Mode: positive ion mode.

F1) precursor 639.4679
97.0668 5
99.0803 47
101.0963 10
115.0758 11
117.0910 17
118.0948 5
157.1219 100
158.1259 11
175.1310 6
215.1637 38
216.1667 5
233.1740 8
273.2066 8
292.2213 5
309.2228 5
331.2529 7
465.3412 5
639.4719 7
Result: Ion C33H67O11+, likely [M+H]+ of C33H66O11; structure open. (p = 0.73). tR 388 s.
Peak formulas, by exact mass: m/z 99.0803 C6H11O+; m/z 101.0963 C6H13O+; m/z 115.0758 C6H11O2+; m/z 117.0910 C6H13O2+; m/z 157.1219 C9H17O2+; m/z 215.1637 C12H23O3+; m/z 233.1740 C12H25O4+; m/z 273.2066 C15H29O4+; m/z 309.2228 C22H29O+; m/z 465.3412 C24H49O8+; m/z 639.4719 C33H67O11+ (precursor)

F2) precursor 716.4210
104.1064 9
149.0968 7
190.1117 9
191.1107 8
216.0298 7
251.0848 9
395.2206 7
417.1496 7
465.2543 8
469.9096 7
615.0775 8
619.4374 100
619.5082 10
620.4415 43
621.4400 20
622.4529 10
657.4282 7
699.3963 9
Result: Low-mass fragments fit 104.1064 C5H14NO+. Tentative formulas, best first: C40H64NO6P2+ 0.08. tR 383 s.

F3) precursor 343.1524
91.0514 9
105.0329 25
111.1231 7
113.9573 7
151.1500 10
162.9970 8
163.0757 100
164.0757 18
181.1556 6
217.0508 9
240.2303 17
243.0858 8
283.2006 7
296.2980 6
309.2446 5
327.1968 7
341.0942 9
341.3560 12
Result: [M+H]+ of C20H22O5, probably Di(propylene glycol) dibenzoate, CC(COCC(C)OC(=O)c1ccccc1)OC(=O)c1ccccc1. (p = 0.77). tR 375 s.
Peak formulas, by exact mass: m/z 105.0329 C7H5O+ benzoyl; m/z 163.0757 C10H11O2+; m/z 217.0508 C12H9O4+
Structure candidates for C20H22O5 [M+H]+, most likely first: Di(propylene glycol) dibenzoate, CC(COCC(C)OC(=O)c1ccccc1)OC(=O)c1ccccc1 (0.77); other (0.23)

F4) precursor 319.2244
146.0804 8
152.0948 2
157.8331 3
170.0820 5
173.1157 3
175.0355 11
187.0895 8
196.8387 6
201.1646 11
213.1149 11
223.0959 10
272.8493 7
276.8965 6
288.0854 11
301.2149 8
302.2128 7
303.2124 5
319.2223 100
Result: Ion formula probably C18H32NaO3+. This ion alone may not settle the call. tR 390 s.

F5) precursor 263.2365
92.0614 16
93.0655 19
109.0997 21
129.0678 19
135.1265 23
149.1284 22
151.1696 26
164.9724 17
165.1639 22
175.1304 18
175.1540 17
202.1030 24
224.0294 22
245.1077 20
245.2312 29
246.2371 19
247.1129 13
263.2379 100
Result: Ion formula C18H31O+; adduct and structure open. A better scan would help confirm this. Some main peaks are unassigned, so the spectrum may be mixed. tR 376 s.

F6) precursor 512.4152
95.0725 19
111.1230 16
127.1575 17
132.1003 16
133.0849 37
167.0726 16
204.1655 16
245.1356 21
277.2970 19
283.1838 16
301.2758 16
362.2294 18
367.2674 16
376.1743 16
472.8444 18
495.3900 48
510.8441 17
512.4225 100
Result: Losses from the precursor: NH3 to 495.3900. tR 387 s.

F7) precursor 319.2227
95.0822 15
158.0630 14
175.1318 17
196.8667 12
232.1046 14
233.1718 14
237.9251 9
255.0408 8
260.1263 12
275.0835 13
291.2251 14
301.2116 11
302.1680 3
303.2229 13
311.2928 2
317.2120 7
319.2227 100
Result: Ion formula probably C18H32NaO3+. This ion alone may not settle the call. tR 386 s.

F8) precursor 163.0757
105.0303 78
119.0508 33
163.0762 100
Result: Ion formula C10H11O2+; adduct and structure open. A better scan would help confirm this. tR 376 s.

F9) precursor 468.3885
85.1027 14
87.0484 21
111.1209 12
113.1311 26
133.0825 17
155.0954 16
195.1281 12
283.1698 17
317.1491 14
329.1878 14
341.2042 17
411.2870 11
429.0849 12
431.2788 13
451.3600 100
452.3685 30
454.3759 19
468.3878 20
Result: Ion formula probably C24H54NO7+. A better scan would help confirm this. tR 390 s.

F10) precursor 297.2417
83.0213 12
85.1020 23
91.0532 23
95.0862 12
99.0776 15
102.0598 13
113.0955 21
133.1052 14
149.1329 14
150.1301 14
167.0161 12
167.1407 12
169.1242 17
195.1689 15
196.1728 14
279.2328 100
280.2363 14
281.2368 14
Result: Ion formula probably C18H33O3+. tR 389 s.

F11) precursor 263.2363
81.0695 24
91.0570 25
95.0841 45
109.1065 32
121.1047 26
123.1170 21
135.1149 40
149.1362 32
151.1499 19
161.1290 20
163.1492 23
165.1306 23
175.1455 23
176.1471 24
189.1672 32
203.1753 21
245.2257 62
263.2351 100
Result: Ion formula C18H31O+; adduct and structure open. Some main peaks are unassigned, so the spectrum may be mixed. tR 378 s.

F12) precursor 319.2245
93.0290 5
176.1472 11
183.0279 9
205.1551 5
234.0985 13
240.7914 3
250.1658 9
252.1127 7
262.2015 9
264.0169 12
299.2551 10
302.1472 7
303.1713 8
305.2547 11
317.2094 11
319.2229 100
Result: Ion formula probably C18H32NaO3+. This ion alone may not settle the call. tR 389 s.

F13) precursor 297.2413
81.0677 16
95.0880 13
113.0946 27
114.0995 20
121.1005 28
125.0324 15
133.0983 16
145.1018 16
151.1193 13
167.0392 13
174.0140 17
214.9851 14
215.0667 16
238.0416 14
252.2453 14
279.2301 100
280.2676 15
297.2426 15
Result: A weak lead: FA 18:2;O, C18H32O3, [M+H]+. tR 386 s.

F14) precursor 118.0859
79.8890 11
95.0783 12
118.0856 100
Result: Ion formula C5H12NO2+; adduct and structure open. A better scan would help confirm this. tR 386 s.

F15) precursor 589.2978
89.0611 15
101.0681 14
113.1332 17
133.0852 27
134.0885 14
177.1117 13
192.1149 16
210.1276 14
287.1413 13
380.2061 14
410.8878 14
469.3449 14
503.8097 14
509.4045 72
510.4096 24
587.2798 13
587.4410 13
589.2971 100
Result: Low-mass fragments fit 113.1332 C8H17+, 89.0611 C4H9O2+. Often a marker: 89.0611 (polyethylene glycol unit); isomers are possible. tR 380 s.

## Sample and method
Species: Homo sapiens
Mass spectrometer: maXis
Run details: method: C18 positive ESI, maXis Q-TOF; time: week 4; material: skin swab, Armpit; treatment: common beauty products applied; clinical group: healthy
Title: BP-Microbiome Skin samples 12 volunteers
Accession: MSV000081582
